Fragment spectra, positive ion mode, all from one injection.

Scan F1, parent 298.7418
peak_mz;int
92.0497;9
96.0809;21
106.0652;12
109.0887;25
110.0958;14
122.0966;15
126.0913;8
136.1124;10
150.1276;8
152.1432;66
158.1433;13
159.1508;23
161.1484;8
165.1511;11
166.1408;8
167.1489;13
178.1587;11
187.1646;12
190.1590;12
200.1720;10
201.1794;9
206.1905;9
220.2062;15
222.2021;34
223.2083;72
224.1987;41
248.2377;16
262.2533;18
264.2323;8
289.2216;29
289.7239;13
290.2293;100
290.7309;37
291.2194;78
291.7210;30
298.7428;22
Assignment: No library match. No confident formula. Small ions: 96.0809 C6H10N+, 92.0497 C6H6N+. tR 467 s.

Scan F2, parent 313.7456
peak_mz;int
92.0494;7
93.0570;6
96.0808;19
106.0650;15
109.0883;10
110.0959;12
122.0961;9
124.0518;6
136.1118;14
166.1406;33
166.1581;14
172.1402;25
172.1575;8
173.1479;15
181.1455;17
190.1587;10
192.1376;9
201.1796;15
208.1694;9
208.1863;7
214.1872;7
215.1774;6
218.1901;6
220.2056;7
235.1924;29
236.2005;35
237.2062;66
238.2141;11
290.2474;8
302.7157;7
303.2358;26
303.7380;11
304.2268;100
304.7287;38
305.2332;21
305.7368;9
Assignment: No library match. No confident formula. Small ions: 110.0959 C7H12N+, 106.0650 C7H8N+, 96.0808 C6H10N+, 92.0494 C6H6N+. tR 471 s.

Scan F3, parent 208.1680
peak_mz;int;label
65.0387;4;
79.0542;4;C6H7+
91.0540;5;C7H7+
92.0493;63;C6H6N+
93.0570;56;
94.0641;11;C6H8N+
96.0807;22;C6H10N+
106.0650;100;C7H8N+
107.0708;14;
117.0575;5;
118.0649;11;
119.0726;7;
120.0802;21;
124.0517;9;
130.0649;4;
132.0809;11;
133.0874;5;
134.0965;19;C9H12N+
136.1112;4;
137.0595;4;
146.0955;5;C10H12N+
148.1121;28;C10H14N+
155.1194;4;
162.1271;18;C11H16N+
169.1347;6;
176.1428;13;C12H18N+
183.1504;4;
188.1440;4;
189.1510;4;
190.1588;94;
191.1623;11;
194.8280;6;
197.1662;10;
203.1632;7;
204.1738;20;
208.1689;10;C13H22NO+ precursor
Assignment: Likely formula C13H21NO ([M+H]+, ion C13H22NO+). tR 478 s.

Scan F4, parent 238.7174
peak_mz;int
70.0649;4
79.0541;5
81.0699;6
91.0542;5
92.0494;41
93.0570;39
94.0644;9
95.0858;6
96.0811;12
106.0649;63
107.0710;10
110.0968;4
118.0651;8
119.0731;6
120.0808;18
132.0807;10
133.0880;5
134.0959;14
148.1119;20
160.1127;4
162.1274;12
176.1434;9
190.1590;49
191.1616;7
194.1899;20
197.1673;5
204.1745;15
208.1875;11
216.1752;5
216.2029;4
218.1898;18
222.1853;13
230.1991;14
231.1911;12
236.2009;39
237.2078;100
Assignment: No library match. No confident formula. tR 477 s.

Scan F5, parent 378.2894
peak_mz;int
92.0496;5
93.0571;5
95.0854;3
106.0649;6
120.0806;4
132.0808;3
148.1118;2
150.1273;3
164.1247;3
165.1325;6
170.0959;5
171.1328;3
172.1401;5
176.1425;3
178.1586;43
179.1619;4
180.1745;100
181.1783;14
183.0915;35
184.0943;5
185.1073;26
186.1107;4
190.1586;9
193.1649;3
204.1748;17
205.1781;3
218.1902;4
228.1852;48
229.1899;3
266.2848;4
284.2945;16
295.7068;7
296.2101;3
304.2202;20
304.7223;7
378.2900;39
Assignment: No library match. Candidate ion formulas, none certain: C25H36N3+ (score 0.35, explains 71%). Small ions: 106.0649 C7H8N+, 92.0496 C6H6N+. tR 471 s.

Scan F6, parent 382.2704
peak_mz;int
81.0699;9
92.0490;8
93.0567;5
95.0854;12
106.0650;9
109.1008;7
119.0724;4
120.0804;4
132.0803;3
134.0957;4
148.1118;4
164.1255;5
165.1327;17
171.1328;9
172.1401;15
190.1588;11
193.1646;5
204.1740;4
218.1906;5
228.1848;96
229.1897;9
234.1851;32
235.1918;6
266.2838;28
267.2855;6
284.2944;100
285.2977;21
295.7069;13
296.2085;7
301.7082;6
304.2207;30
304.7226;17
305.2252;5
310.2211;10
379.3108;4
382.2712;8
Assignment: Likely the lipid SPBP 18:0;O2 (C18H40NO5P, [M+H]+). tR 468 s.

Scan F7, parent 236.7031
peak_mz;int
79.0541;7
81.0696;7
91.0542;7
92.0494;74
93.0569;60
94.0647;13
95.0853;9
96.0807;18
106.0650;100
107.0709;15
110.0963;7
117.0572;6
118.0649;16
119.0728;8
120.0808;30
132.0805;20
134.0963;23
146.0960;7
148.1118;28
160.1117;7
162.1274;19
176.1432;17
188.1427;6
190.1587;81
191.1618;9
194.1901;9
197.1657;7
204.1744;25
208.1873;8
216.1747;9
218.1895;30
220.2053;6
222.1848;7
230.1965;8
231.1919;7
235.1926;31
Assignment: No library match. No confident formula. tR 463 s.

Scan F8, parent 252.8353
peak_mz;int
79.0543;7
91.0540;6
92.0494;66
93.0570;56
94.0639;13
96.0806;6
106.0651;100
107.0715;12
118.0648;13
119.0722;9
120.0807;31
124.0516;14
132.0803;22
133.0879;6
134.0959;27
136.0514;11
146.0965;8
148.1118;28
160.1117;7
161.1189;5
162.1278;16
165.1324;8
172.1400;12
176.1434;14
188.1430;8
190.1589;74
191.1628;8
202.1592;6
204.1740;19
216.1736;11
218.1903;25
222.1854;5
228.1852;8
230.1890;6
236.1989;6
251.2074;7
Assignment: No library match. No confident formula. tR 463 s.

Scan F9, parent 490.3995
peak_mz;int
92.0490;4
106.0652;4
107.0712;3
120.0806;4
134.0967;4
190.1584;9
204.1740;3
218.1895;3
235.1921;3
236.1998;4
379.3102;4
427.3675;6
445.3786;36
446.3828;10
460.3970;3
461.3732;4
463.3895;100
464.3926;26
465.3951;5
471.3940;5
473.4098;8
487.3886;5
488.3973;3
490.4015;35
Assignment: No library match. Candidate ion formulas, none certain: C29H52N3O3+ (score 0.11, explains 76%). Mass differences fit HCN to 463.3895, CH3NO to 445.3786. tR 471 s.

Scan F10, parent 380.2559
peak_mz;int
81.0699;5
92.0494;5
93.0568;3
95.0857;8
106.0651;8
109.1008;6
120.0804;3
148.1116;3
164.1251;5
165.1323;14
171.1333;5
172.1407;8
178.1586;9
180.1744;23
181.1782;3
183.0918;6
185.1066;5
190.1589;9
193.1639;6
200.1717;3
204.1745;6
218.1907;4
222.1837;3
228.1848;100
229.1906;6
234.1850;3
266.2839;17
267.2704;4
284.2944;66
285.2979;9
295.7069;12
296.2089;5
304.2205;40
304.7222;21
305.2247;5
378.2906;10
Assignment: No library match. No confident formula. Small ions: 109.1008 C8H13+, 106.0651 C7H8N+, 95.0857 C7H11+, 92.0494 C6H6N+, 81.0699 C6H9+. tR 466 s.

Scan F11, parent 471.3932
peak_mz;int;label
92.0492;2;C6H6N+
106.0648;4;C7H8N+
120.0805;3;
190.1591;6;
218.1893;3;C15H24N+
234.1838;2;C15H24NO+
235.1929;3;
236.2006;3;C15H26NO+
295.2162;2;
318.3000;3;
379.3101;5;
445.3784;9;C28H49N2O2+
446.3819;3;
447.3950;2;
453.3848;6;C30H49N2O+
454.3887;3;
469.3802;9;
471.3943;100;C30H51N2O2+ precursor
Assignment: Tentative composition C30H51N2O2+. tR 475 s.

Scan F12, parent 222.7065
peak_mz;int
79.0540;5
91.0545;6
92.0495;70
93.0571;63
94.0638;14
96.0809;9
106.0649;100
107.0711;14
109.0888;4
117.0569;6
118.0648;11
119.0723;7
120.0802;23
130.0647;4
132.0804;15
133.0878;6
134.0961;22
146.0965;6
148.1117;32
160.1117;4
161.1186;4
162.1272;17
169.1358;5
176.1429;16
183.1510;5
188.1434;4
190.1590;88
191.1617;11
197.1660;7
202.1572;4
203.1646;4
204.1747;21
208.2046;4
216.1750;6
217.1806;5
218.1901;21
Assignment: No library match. No confident formula. tR 470 s.

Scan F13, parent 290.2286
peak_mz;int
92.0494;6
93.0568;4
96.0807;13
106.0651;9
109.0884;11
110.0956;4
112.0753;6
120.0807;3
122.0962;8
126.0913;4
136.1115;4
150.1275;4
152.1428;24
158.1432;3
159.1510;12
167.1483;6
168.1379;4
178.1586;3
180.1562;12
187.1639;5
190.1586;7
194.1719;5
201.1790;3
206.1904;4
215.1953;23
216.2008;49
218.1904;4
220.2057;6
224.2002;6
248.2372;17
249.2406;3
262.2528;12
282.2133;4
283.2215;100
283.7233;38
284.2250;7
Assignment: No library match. No confident formula. Mass differences fit C2H5NO2 to 215.1953. tR 465 s.

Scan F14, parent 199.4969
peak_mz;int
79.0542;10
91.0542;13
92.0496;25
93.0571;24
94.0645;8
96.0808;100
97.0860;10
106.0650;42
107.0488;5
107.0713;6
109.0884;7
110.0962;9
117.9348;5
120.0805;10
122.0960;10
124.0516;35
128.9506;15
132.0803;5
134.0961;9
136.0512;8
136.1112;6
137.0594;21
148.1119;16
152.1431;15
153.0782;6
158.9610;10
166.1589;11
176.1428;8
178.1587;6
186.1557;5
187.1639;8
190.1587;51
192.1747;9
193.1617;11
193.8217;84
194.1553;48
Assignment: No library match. No confident formula. tR 467 s.

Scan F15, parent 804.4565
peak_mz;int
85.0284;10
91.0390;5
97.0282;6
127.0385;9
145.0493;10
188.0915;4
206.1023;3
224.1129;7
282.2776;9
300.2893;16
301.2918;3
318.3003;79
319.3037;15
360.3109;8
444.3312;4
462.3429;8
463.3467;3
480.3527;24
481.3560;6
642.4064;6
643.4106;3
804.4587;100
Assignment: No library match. No confident formula. Mass differences fit C12H20O10 to 480.3527. Small ions: 91.0390 C3H7O3+, 85.0284 C4H5O2+. tR 465 s.

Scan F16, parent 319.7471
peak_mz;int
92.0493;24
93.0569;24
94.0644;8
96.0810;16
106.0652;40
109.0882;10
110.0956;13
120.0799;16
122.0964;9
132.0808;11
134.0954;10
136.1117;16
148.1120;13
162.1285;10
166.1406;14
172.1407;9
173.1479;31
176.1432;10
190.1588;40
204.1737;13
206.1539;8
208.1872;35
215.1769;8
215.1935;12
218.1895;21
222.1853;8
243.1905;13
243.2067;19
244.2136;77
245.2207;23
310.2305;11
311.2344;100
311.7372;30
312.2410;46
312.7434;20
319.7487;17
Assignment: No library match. No confident formula. Small ions: 106.0652 C7H8N+, 96.0810 C6H10N+, 92.0493 C6H6N+. tR 473 s.

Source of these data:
Species: Xestospongia (sponge)
Setting: Solomon Islands
Method: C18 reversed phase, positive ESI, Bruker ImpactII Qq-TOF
Extract: dichloromethane-methanol (1:1)
Material: frozen sponge tissue
Title: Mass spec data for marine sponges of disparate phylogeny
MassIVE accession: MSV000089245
